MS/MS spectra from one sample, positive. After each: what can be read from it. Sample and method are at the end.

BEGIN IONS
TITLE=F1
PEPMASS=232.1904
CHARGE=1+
57.0707 9 C4H9+ (C8H17NO3 lost)
70.0659 9 C4H8N+ (C8H18O3 lost)
80.9484 6
88.0761 58 C4H10NO+ (C8H16O2 lost)
89.0797 4
96.9221 21
106.0865 100 C4H12NO2+ (C8H14O lost)
107.0898 4
164.9206 17
171.1377 26 C10H19O2+ (C2H7NO lost)
232.1908 10 C12H26NO3+ precursor
END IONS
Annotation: Tentatively N,N-bis(2-hydroxyethyl)octanamide, CCCCCCCC(=O)N(CCO)CCO (C12H25NO3, [M+H]+). Class: Fatty Acyls. RT 3.4 min.
Structure candidates for C12H25NO3 [M+H]+, most likely first: 0.68 N,N-bis(2-hydroxyethyl)octanamide, CCCCCCCC(=O)N(CCO)CCO | 0.32 not listed

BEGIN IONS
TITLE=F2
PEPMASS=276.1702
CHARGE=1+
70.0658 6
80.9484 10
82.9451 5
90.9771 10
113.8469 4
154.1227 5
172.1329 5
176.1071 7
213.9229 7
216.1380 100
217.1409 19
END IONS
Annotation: Formula candidates: C15H22N3O2+ 0.33. RT 2.5 min.

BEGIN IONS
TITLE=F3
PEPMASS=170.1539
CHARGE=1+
59.0611 13
60.0450 7 C2H6NO+ (C8H14 lost)
69.0704 11 C5H9+ (C5H11NO lost)
72.0449 47 C3H6NO+ (C7H14 lost)
72.0814 6 C4H10N+ (C6H10O lost)
83.0859 11 C6H11+ (C4H9NO lost)
89.0714 57
100.0758 6 C5H10NO+ (C5H10 lost)
100.1123 100 C6H14N+ (C4H6O lost)
109.1015 6 C8H13+ (C2H7NO lost)
111.0921 10
111.1170 7 C8H15+ (C2H5NO lost)
113.9637 9
124.0872 10
125.9606 9
128.1434 13 C8H18N+ (C2H2O lost)
130.0610 17
130.9663 23
147.0246 7
148.9434 6
148.9768 35
170.1537 14 C10H20NO+ precursor
END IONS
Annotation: Ion C10H20NO+, likely [M+H]+ of C10H19NO; structure open. RT 8.3 min.

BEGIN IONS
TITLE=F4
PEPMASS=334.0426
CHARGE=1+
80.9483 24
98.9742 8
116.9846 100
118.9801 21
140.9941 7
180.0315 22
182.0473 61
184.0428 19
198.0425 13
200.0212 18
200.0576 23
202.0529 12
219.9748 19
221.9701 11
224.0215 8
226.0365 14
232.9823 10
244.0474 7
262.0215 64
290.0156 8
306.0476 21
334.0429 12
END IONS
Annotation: Likely metal adduct ion. RT 0.4 min.

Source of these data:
Organism or sample type: Homo sapiens
Acquired on: Q Exactive
Material: blood plasma
Data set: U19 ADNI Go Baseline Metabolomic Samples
